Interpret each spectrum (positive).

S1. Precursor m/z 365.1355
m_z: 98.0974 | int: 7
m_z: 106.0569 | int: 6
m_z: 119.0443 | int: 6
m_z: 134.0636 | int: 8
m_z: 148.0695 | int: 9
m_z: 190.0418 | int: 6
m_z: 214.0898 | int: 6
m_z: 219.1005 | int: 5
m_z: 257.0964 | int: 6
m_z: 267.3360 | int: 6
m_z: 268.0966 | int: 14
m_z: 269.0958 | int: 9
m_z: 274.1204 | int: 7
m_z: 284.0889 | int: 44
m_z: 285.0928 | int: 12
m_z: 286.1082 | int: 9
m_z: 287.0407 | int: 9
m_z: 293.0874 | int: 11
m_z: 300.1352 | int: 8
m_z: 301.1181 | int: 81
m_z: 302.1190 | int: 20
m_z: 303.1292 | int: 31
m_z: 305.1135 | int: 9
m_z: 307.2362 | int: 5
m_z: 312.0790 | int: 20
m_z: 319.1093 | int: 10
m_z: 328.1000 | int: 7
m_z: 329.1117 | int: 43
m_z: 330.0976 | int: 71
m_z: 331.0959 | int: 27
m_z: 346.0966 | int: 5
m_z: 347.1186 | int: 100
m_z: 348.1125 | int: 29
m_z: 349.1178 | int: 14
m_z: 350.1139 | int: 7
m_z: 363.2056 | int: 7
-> Precursor loses H2O + NH3 to 330.0976, 2 H2O to 329.1117, CH2O2 + H2O to 301.1181. By mass alone: 98.0974 C6H12N+. Retention time: 7.1 min.

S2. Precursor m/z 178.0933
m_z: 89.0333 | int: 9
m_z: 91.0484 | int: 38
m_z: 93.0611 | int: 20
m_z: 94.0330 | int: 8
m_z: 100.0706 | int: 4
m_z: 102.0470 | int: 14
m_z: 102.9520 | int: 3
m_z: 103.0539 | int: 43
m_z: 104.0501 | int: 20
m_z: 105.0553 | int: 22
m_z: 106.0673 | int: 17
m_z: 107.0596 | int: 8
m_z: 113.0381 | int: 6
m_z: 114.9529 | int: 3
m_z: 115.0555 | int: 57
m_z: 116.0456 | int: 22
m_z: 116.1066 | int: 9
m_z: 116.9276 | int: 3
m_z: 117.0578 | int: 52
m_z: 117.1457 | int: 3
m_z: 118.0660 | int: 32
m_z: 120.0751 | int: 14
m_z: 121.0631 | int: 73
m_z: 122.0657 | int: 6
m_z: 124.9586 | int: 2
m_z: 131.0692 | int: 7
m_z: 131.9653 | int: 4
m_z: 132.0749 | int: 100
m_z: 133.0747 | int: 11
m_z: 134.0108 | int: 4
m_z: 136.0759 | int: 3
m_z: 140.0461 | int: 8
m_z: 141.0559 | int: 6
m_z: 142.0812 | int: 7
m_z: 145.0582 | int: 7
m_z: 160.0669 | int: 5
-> Unknown. Retention time: 7.1 min.

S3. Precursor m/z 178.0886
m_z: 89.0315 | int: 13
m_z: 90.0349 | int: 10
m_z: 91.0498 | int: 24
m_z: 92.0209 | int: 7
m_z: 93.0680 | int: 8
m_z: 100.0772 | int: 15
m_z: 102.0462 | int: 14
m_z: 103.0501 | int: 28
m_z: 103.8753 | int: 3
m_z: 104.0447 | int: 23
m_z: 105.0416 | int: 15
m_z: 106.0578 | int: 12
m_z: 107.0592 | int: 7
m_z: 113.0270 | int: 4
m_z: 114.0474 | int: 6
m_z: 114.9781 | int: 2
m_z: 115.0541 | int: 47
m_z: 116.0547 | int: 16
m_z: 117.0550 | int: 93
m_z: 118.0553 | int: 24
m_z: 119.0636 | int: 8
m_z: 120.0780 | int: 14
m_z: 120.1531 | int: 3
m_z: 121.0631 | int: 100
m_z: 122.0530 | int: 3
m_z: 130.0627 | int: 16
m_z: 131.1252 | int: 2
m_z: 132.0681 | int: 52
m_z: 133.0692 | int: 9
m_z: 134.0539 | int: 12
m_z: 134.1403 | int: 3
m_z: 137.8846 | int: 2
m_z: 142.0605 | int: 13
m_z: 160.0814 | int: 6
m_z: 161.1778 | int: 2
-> By mass alone: 90.0349 C6H4N+. Retention time: 7.1 min.

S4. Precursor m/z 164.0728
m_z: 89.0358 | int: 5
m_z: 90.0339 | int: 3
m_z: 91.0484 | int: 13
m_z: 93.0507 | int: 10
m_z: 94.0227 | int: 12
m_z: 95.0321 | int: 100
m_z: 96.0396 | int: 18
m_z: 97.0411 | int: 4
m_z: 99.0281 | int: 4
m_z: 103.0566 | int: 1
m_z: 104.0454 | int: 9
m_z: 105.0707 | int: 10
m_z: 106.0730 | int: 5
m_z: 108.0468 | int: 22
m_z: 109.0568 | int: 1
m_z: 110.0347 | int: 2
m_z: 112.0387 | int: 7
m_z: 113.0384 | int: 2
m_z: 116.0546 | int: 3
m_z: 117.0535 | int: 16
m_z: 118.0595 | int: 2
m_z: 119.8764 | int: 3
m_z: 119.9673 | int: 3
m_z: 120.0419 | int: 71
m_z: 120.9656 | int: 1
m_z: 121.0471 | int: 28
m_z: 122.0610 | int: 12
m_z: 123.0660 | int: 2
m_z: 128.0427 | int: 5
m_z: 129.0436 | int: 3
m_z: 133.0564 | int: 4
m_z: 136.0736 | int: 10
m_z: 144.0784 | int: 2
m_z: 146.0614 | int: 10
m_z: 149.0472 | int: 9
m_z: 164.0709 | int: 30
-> Likely formula C9H9NO2 ([M+H]+, ion C9H10NO2+). Much of the strong signal is not assigned to this ion. Retention time: 7.0 min.

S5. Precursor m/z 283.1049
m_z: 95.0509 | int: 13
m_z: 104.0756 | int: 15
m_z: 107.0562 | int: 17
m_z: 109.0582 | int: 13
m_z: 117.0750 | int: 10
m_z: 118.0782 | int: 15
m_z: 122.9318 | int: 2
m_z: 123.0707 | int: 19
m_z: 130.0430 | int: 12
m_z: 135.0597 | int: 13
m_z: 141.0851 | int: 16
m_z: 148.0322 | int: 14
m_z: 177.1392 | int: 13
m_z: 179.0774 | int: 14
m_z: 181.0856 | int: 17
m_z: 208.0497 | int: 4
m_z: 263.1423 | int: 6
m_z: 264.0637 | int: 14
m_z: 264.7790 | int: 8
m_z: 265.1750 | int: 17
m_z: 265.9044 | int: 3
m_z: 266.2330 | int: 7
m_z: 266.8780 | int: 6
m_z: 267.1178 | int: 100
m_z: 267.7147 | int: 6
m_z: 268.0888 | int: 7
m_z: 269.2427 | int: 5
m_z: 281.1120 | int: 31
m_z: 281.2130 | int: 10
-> Best ion formula, uncertain: C14H16N2NaO3+. This ion alone may not settle the call. Much of the strong signal is not assigned to this ion. Retention time: 6.7 min.

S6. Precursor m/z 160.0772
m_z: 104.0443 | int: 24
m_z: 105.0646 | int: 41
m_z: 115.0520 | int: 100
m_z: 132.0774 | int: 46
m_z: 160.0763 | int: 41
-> Best ion formula, uncertain: C10H10NO+. Much of the strong signal is not assigned to this ion. Retention time: 7.1 min.

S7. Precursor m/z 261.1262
m_z: 91.0497 | int: 16 | id: C2H7N2O2+
m_z: 92.0517 | int: 2
m_z: 94.0609 | int: 2
m_z: 95.0594 | int: 1
m_z: 96.0435 | int: 2
m_z: 97.0361 | int: 3
m_z: 98.0424 | int: 3
m_z: 101.0498 | int: 1
m_z: 102.0406 | int: 2
m_z: 103.0513 | int: 89 | id: C3H7N2O2+
m_z: 104.0553 | int: 10
m_z: 105.0607 | int: 5
m_z: 106.0693 | int: 2
m_z: 107.0492 | int: 25 | id: C7H7O+
m_z: 111.0487 | int: 1
m_z: 113.0377 | int: 2
m_z: 114.0513 | int: 6
m_z: 117.0662 | int: 1
m_z: 118.0651 | int: 6 | id: C8H8N+
m_z: 119.0642 | int: 6
m_z: 120.0787 | int: 100
m_z: 121.0825 | int: 14
m_z: 129.0540 | int: 2
m_z: 130.0632 | int: 3
m_z: 131.0635 | int: 2
m_z: 132.0813 | int: 2
m_z: 136.0752 | int: 4
m_z: 141.0617 | int: 1
m_z: 143.0799 | int: 1
m_z: 152.0648 | int: 1
m_z: 233.1196 | int: 1
-> Best ion formula, uncertain: C14H17N2O3+. Retention time: 6.8 min.

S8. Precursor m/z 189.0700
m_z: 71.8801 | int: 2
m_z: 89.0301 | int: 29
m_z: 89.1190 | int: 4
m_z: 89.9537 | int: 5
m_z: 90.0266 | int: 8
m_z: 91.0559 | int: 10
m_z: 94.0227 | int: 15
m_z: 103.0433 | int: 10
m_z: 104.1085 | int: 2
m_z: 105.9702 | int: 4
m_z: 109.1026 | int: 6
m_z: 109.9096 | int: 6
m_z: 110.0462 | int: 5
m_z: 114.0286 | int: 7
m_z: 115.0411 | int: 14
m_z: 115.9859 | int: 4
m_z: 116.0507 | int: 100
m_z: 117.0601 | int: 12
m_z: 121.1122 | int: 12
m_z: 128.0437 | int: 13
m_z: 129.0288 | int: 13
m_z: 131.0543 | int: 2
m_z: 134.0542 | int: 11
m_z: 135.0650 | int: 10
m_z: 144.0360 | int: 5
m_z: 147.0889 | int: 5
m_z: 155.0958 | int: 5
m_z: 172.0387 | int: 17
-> By mass alone: 109.1026 C8H13+. Retention time: 6.9 min.

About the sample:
Organism: Streptomyces
Acquired on: GCT
Study design: Streptomyces isolates were obtained from marine sponges around an island and profiled by mass spectrometry. The runs are four different isolates without replicates or a designed comparison.
Material: bacterial culture isolated from marine sponge
Setting: marine sponge-associated
Study: Streptomyces from around Sabang island
